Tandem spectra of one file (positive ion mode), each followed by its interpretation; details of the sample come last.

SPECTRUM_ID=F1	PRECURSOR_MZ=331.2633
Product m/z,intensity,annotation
145.1007,882,
146.1050,155,
147.1164,558,
149.0973,83,
149.1309,145,
155.0844,174,C12H11+ (C10H24O2 lost)
157.0999,293,C12H13+ (C10H22O2 lost)
159.1176,354,
161.0957,91,C11H13O+ (C11H22O lost)
161.1323,396,C12H17+ (C10H18O2 lost)
169.1006,281,C13H13+ (C9H22O2 lost)
171.1170,359,C13H15+ (C9H20O2 lost)
173.1302,223,
175.1479,352,C13H19+ (C9H16O2 lost)
183.1168,421,
185.1317,101,C14H17+ (C8H18O2 lost)
187.1123,206,C13H15O+ (C9H20O lost)
187.1468,202,C14H19+ (C8H16O2 lost)
189.1632,419,C14H21+ (C8H14O2 lost)
197.1313,150,
201.1270,139,C14H17O+ (C8H18O lost)
201.1635,174,C15H21+ (C7H14O2 lost)
203.1793,340,C15H23+ (C7H12O2 lost)
205.1214,164,C13H17O2+ (C9H18 lost)
211.1485,190,
215.1433,109,C15H19O+ (C7H16O lost)
215.1792,182,C16H23+ (C6H12O2 lost)
217.1952,234,C16H25+ (C6H10O2 lost)
219.1371,195,C14H19O2+ (C8H16 lost)
229.1946,98,C17H25+ (C5H10O2 lost)
233.1540,224,C15H21O2+ (C7H14 lost)
247.1698,152,
261.1848,145,C17H25O2+ (C5H10 lost)
267.2086,97,
285.2234,92,
331.2643,999,precursor
//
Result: Ion C22H35O2+, likely [M+H]+ of C22H34O2; structure open. Eluted at 196 s.

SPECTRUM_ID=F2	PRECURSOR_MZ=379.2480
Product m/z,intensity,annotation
145.0647,260,C10H9O+
145.1010,496,
147.0796,360,C10H11O+
147.1165,839,
149.0589,191,C9H9O2+
149.0946,250,
151.0745,196,C9H11O2+
151.1104,365,
155.0852,249,C12H11+
157.0651,204,C11H9O+
157.0999,402,C12H13+
161.0957,289,C11H13O+
161.1322,375,C12H17+
167.1065,181,C10H15O2+
171.1160,999,C13H15+
172.1207,210,
173.0980,249,
173.1308,223,
175.1108,383,C12H15O+
177.1272,199,C12H17O+
179.1057,191,C11H15O2+
181.1012,187,C14H13+ (C8H22O5 lost)
189.1260,655,C13H17O+ (C9H18O4 lost)
191.1432,247,C13H19O+ (C9H16O4 lost)
199.1116,421,C14H15O+ (C8H20O4 lost)
201.1290,161,
203.1432,227,C14H19O+ (C8H16O4 lost)
207.1378,487,C13H19O2+ (C9H16O3 lost)
217.1215,283,C14H17O2+ (C8H18O3 lost)
219.1366,205,C14H19O2+ (C8H16O3 lost)
227.1428,202,
231.1389,279,
235.1323,364,C14H19O3+ (C8H16O2 lost)
245.1544,255,
325.2170,195,
343.2257,257,C22H31O3+ (2 H2O lost)
//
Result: Ion C22H35O5+, likely [M+H]+ of C22H34O5; structure open. Eluted at 129 s.

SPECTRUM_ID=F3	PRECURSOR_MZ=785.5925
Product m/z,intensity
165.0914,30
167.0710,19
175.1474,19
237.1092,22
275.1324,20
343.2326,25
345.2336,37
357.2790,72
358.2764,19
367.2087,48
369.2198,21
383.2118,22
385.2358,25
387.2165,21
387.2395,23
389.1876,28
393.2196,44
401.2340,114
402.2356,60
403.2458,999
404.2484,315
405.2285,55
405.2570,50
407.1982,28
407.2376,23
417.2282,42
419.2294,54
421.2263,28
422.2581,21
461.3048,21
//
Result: Tentative composition C48H81O8+. Eluted at 113 s.

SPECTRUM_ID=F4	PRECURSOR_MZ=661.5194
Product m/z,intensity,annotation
145.0991,157,
147.1190,192,
161.1320,180,C12H17+
163.1094,92,
163.1476,89,C12H19+
169.1026,144,
171.1176,103,
175.1138,108,
175.1487,308,C13H19+
177.1680,160,
189.1637,242,C14H21+
197.1340,94,
201.1615,180,
203.1799,175,C15H23+
205.1211,139,C13H17O2+
213.1637,133,C16H21+
219.1408,101,
225.1631,91,C17H21+
229.1960,98,
261.1862,112,
291.2321,105,C19H31O2+
305.2491,128,
317.2476,210,C21H33O2+
329.2476,178,C22H33O2+
331.2629,996,C22H35O2+
332.2676,292,
343.2563,124,
347.2714,97,
355.2626,97,C24H35O2+
369.2404,246,
369.2758,151,
385.1813,170,
401.1808,105,
485.3647,106,
499.3781,100,C32H51O4+ (C12H18 lost)
661.5203,999,precursor
//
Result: Tentative composition C44H69O4+. Eluted at 205 s.

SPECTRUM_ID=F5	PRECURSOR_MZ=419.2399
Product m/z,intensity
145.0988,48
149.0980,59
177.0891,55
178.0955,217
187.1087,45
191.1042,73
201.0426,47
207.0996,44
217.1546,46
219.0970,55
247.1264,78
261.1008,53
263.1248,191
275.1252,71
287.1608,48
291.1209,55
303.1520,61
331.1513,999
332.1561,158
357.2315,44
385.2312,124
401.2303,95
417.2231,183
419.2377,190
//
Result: Unknown. Eluted at 127 s.

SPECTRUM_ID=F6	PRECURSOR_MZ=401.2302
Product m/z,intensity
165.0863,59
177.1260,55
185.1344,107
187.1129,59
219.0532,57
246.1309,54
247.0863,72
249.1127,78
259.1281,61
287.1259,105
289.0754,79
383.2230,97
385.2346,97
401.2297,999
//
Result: Tentative composition C22H34NaO5+. Eluted at 94 s.

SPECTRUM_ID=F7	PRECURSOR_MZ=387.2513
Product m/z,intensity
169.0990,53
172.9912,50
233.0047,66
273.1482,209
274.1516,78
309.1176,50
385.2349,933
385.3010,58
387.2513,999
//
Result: Tentative composition C22H36NaO4+. This scan alone may not settle the call. Eluted at 162 s.

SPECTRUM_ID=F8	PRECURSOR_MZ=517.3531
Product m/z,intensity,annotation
147.1177,110,
149.0938,36,
149.1325,76,C11H17+
159.1147,60,
161.0804,118,C7H13O4+
161.1315,100,C12H17+
163.1466,45,
175.1478,70,C13H19+
177.1242,36,
181.1226,80,C11H17O2+
187.1463,38,
189.1634,70,C14H21+
193.1227,47,C12H17O2+
195.1383,106,C12H19O2+
201.1627,204,C15H21+
202.1666,42,
203.1806,89,
215.1777,96,
217.1956,49,C16H25+
221.1520,56,
229.1961,44,
233.1576,31,
243.2087,41,
247.1687,144,C16H23O2+
248.1727,53,
249.1876,51,
257.2246,56,
261.1850,74,C17H25O2+
275.1996,95,C18H27O2+
276.2055,31,
301.2136,33,
321.2590,52,
339.2690,43,
357.2783,999,C24H37O2+ (C7H12O4 lost)
358.2838,233,
515.2951,47,
//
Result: Tentative composition C31H49O6+. Class: Steroids and steroid derivatives. Eluted at 176 s.

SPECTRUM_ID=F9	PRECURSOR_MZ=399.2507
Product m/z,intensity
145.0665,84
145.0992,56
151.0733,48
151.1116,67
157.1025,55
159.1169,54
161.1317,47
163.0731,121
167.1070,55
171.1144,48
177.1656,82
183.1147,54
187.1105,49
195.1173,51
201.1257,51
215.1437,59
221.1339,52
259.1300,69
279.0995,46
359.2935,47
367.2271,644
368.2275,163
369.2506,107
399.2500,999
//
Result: Small ions: 161.1317 C12H17+, 159.1169 C12H15+, 151.1116 C10H15O+. Eluted at 182 s.

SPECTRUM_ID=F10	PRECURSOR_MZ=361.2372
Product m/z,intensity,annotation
145.0640,999,C10H9O+
145.1004,155,
146.0686,175,
147.0791,319,
147.1161,79,
149.0953,90,C10H13O+
155.0847,95,C12H11+
157.0653,94,C11H9O+
157.1002,143,C12H13+
159.0797,264,C11H11O+
159.1160,128,C12H15+
161.0950,123,C11H13O+
169.1015,98,C13H13+ (C9H20O4 lost)
171.0798,95,C12H11O+ (C10H22O3 lost)
171.1160,76,C13H15+ (C9H18O4 lost)
173.0955,79,C12H13O+ (C10H20O3 lost)
173.1329,221,C13H17+ (C9H16O4 lost)
177.1263,68,C12H17O+ (C10H16O3 lost)
183.1163,146,C14H15+ (C8H18O4 lost)
185.1320,83,C14H17+ (C8H16O4 lost)
187.1471,91,C14H19+ (C8H14O4 lost)
189.1275,89,C13H17O+ (C9H16O3 lost)
197.1317,94,C15H17+ (C7H16O4 lost)
201.1265,107,C14H17O+ (C8H16O3 lost)
207.1161,88,
213.1287,79,
215.1419,112,C15H19O+ (C7H14O3 lost)
217.1579,228,C15H21O+ (C7H12O3 lost)
225.1277,136,
227.1407,76,
231.1367,73,C15H19O2+ (C7H14O2 lost)
243.1386,267,
245.1532,274,C16H21O2+ (C6H12O2 lost)
297.2208,73,C21H29O+ (CH2O2 + H2O lost)
325.2161,119,C22H29O2+ (2 H2O lost)
343.2247,183,
//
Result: Ion C22H33O4+, likely [M+H]+ of C22H32O4; structure open. Eluted at 147 s.

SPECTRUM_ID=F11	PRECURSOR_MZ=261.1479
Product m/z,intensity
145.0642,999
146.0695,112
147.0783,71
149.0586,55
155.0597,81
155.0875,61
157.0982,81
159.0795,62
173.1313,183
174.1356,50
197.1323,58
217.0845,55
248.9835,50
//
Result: Small ions: 145.0642 C10H9O+. Ranked ion formulas (unconfirmed): C16H21O3+, score 0.14. Eluted at 147 s.

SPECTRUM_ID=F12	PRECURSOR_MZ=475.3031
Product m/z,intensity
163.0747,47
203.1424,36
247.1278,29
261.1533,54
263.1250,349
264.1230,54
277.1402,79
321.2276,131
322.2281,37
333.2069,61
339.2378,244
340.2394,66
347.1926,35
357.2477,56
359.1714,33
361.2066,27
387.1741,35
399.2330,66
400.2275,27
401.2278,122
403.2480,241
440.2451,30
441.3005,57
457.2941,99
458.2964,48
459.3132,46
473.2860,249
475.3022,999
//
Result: Unassigned. Eluted at 169 s.

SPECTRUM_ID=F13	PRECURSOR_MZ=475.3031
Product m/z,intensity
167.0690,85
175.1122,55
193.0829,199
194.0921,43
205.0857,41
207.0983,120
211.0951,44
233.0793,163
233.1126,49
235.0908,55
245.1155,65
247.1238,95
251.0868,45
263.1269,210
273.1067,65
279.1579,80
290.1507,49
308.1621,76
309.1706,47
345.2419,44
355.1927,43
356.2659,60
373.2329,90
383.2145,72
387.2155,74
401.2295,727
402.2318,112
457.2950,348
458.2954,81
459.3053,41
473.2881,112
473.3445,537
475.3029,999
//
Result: Tentative composition C26H44NaO6+. Eluted at 195 s.

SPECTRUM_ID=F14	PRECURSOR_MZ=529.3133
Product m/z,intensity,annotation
159.0831,45,
175.1486,50,C13H19+
183.0631,377,C7H12NaO4+
185.0947,70,C13H13O+
195.1384,45,C12H19O2+
203.1040,64,C11H16NaO2+
329.2533,48,
343.2258,64,C22H31O3+ (C7H15NaO4 lost)
353.2340,95,
354.2392,48,C20H34O5+•
369.2418,404,C24H33O3+ (C5H13NaO4 lost)
370.2418,100,
371.2354,51,C27H31O+ (C2H15NaO6 lost)
372.2492,43,
387.2348,60,C18H36NaO7+ (C11H10 lost)
389.2506,105,C18H38NaO7+ (C11H8 lost)
401.2269,48,
527.3340,103,
529.3140,999,precursor
//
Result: Tentative composition C29H46NaO7+. Eluted at 204 s.
Ranked candidates for C29H46O7 [M+Na]+: COC(=O)CCCCC(=O)OCC=C(C)CCC1C(C)=CCC2C(C)(COC(C)=O)CC(O)CC12C (in silico) 0.11; something else 0.89

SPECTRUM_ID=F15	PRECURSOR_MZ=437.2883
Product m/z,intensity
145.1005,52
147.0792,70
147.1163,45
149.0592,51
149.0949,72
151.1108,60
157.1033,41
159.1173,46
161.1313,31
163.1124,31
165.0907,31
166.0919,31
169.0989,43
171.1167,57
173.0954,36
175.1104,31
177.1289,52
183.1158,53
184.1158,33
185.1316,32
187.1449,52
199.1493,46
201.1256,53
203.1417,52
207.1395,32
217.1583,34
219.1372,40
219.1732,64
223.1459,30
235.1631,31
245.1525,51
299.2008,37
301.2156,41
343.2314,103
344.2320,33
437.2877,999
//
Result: Small ions: 173.0954 C12H13O+, 171.1167 C13H15+, 165.0907 C10H13O2+. Eluted at 200 s.

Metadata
MS platform: maXis
Study design: Synthetic mixtures of acyl esters were made by esterification with fatty acids of different chain lengths and analysed by LC-MS/MS to create reference MS/MS spectra. These spectra support reverse metabolomics searches of public data. No biological comparison is designed.
Method: LC-MS/MS, maXis Q-ToF, positive mode
Material: synthetic acyl ester mixture with fatty acid C22:4
Run type: standard
Title: Synthetic mixtures of acyl esters
Accession: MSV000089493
